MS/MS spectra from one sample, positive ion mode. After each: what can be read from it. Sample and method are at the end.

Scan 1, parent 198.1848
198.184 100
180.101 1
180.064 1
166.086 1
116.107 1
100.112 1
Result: Likely formula C12H23NO ([M+H]+, ion C12H24NO+). RT 0.7 min.

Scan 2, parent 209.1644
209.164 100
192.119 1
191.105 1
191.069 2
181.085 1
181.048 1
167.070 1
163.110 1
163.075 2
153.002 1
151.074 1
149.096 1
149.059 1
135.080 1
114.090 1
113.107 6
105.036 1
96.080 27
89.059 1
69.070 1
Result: Ion formula C12H21N2O+; adduct and structure open. A better scan would help confirm this. Estimated probability 0.97. RT 2.3 min.
Structure candidates for C12H20N2O [M+H]+, most likely first: 1-(3,4,5,6-tetrahydro-2H-azepin-7-yl)azepan-2-one, O=C1CCCCCN1C1=NCCCCC1 (11%); other (89%)
Assigned peaks: 209.164 C12H21N2O+ precursor; 113.107 C6H13N2+ loss of C6H8O; 96.080 C6H10N+

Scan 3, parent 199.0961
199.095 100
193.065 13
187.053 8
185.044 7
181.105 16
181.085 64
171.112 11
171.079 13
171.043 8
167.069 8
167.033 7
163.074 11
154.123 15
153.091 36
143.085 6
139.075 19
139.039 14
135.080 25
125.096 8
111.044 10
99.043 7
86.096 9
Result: Mass differences fit H2O to 181.085, CH2O2 to 153.091, C2H4O2 to 139.075, CH2O2 + H2O to 135.080. Fragments with one fitting formula: 153.091 C9H13O2+, 139.075 C8H11O2+, 139.039 C7H7O3+, 135.080 C9H11O+, 125.096 C8H13O+, 111.044 C6H7O2+, 99.043 C5H7O2+. RT 3.3 min.

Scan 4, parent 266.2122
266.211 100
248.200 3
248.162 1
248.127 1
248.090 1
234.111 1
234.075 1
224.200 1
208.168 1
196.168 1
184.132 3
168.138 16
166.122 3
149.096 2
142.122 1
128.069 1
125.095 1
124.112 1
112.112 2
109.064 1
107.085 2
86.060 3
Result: Fragments with one fitting formula: 168.138 C10H18NO+, 166.122 C10H16NO+, 149.096 C10H13O+, 142.122 C8H16NO+, 124.112 C8H14N+, 112.112 C7H14N+, 107.085 C8H11+, 86.060 C4H8NO+. RT 3.7 min.

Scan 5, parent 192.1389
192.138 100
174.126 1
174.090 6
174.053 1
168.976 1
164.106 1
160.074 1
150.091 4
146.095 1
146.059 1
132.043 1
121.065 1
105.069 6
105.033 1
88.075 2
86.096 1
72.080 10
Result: Likely formula C12H17NO ([M+H]+, ion C12H18NO+). Estimated probability 0.87. RT 3.8 min.
Assigned peaks: 192.138 C12H18NO+ precursor; 164.106 C10H14NO+ loss of C2H4; 150.091 C9H12NO+ loss of C3H6; 146.095 C10H12N+ loss of C2H6O; 121.065 C8H9O+ loss of C4H9N; 105.069 C8H9+ loss of C4H9NO; 105.033 C7H5O+ loss of C5H13N; 88.075 C4H10NO+; 86.096 C5H12N+; 72.080 C4H10N+

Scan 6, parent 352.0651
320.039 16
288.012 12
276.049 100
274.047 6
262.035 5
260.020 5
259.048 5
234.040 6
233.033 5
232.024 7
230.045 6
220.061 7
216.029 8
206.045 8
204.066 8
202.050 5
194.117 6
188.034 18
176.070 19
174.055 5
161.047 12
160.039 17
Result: Likely formula C15H13NO9 ([M+H]+, ion C15H14NO9+). Estimated probability 0.77. RT 4.9 min.
Assigned peaks: 320.039 C14H10NO8+ loss of CH4O; 276.049 C13H10NO6+ loss of C2H4O3; 234.040 C11H8NO5+; 232.024 C11H6NO5+; 204.066 C11H10NO3+; 202.050 C11H8NO3+; 188.034 C10H6NO3+; 176.070 C10H10NO2+; 174.055 C10H8NO2+; 161.047 C9H7NO2+•; 160.039 C9H6NO2+

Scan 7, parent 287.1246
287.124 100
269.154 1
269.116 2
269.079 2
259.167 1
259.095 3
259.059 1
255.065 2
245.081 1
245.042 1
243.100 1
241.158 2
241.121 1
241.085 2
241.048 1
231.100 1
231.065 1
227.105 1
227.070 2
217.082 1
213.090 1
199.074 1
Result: Ion formula C15H20NaO4+; adduct and structure open. Another ion of the same compound would help confirm this. RT 5.2 min.

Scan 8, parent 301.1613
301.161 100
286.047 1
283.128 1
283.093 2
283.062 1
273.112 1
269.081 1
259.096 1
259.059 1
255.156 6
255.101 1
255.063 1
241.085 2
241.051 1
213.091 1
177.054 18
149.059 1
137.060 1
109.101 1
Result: Ion formula C13H26NaO6+; adduct and structure open. Another ion of the same compound would help confirm this. RT 5.3 min.

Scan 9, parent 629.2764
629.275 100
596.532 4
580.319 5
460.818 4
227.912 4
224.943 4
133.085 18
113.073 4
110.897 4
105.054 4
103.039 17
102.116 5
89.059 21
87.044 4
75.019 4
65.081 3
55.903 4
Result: Fragments with one fitting formula: 133.085 C6H13O3+, 105.054 C4H9O3+, 103.039 C4H7O3+, 89.059 C4H9O2+, 87.044 C4H7O2+. RT 5.5 min.

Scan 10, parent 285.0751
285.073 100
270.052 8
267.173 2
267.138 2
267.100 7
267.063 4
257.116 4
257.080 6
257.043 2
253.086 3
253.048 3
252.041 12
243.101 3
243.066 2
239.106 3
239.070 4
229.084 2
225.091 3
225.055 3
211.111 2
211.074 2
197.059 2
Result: Mass differences fit H2O to 267.063, CO to 257.080, CH2O2 to 239.070, C2H4O2 to 225.055. RT 5.6 min.

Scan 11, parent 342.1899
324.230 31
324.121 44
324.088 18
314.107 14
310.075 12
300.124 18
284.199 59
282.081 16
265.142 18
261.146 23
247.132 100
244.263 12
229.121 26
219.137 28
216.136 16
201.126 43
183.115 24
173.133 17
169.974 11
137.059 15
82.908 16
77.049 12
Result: Likely formula C17H24O6 ([M+NH4]+, ion C17H28NO6+). RT 5.9 min.

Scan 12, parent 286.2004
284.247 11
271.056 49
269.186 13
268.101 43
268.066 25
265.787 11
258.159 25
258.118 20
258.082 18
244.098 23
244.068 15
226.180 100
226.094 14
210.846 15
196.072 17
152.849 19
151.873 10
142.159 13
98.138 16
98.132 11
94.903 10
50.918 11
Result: Best ion formula, uncertain: C15H28NO4+. RT 6.0 min.

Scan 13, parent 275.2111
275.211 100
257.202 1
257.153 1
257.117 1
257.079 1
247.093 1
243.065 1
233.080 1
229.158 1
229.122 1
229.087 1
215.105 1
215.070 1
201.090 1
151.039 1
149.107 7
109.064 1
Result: Likely formula C17H26N2O ([M+H]+, ion C17H27N2O+). Estimated probability 0.76. RT 6.0 min.
Structure candidates for C17H26N2O [M+H]+, most likely first: N-Octanoylnornicotine, CCCCCCCC(=O)N1CCCC1c1cccnc1 (11%); 6-methyl-1-[(2S)-2-pyridin-3-ylpyrrolidin-1-yl]heptan-1-one, CC(C)CCCCC(=O)N1CCCC1c1cccnc1 (5%); other (84%)
Assigned peaks: 275.211 C17H27N2O+ precursor; 229.158 C16H21O+ loss of CH6N2; 149.107 C9H13N2+; 109.064 C7H9O+

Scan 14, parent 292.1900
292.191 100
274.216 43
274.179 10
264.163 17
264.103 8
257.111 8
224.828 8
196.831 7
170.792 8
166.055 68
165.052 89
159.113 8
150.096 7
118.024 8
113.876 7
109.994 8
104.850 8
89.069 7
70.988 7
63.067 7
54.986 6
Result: Best ion formula, uncertain: C17H26NO3+. RT 6.1 min.

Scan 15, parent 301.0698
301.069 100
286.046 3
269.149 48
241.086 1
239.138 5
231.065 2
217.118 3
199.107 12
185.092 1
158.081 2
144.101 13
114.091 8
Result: Best ion formula, uncertain: C16H13O6+. RT 6.3 min.

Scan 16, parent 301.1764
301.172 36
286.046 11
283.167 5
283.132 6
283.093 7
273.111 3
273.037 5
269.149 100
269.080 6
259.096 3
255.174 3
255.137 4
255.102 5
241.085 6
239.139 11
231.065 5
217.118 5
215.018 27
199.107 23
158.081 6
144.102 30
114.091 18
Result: Fragments with one fitting formula: 158.081 C7H12NO3+, 144.102 C7H14NO2+, 114.091 C6H12NO+. RT 6.4 min.

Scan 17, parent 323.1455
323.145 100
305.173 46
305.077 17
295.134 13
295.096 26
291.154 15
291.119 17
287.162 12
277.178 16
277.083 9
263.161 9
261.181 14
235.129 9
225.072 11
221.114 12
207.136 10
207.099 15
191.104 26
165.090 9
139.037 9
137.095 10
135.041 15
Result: Ion formula C15H24NaO6+; adduct and structure open. A better scan would help confirm this. RT 6.8 min.

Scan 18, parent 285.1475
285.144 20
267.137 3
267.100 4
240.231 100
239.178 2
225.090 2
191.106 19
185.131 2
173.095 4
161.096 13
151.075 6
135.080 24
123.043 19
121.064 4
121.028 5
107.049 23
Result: Likely formula C18H20O3 ([M+H]+, ion C18H21O3+). RT 7.4 min.

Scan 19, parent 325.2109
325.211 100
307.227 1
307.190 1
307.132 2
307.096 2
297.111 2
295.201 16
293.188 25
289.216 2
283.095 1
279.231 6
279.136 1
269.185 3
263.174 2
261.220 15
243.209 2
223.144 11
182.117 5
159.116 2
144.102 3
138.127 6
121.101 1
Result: Best ion formula, uncertain: C17H29N2O4+. RT 7.4 min.

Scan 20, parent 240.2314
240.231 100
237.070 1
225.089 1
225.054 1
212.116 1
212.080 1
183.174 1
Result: Best ion formula, uncertain: C15H30NO+. RT 7.5 min.

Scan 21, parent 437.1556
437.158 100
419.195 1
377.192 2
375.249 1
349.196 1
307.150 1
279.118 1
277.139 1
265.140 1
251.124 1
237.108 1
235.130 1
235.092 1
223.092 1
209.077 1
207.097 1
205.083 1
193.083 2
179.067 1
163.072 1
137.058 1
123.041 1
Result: Best ion formula, uncertain: C23H26NaO7+. Estimated probability 0.80. RT 7.5 min.
Structure candidates for C23H26O7 [M+Na]+, most likely first: C=CCc1cc(OC)c(OC(C)C(OC(C)=O)c2ccc3c(c2)OCO3)c(OC)c1 (15%); other (85%)
Assigned peaks: 437.158 C23H26NaO7+ precursor; 279.118 C13H20NaO5+; 251.124 C12H20NaO4+; 237.108 C11H18NaO4+; 235.130 C12H20NaO3+; 235.092 C11H16NaO4+; 223.092 C10H16NaO4+; 209.077 C9H14NaO4+; 205.083 C10H14NaO3+; 193.083 C9H14NaO3+; 179.067 C8H12NaO3+; 163.072 C8H12NaO2+; 137.058 C6H10NaO2+; 123.041 C5H8NaO2+

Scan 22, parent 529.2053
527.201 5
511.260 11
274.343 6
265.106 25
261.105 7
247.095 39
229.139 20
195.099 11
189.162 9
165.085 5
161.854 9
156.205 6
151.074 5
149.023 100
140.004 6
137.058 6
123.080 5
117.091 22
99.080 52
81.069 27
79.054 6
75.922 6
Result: Fragments with one fitting formula: 123.080 C8H11O+, 117.091 C6H13O2+, 99.080 C6H11O+, 81.069 C6H9+, 79.054 C6H7+. RT 8.2 min.

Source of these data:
Source given for the study: environmental samples
MS platform: LTQ Orbitrap Elite
This injection: setting: coastal air; method: LC-MS/MS positive mode, LTQ Orbitrap Elite; latitude and longitude as deposited: 32.87 N, 117.25 W; material: aerosol
Dataset: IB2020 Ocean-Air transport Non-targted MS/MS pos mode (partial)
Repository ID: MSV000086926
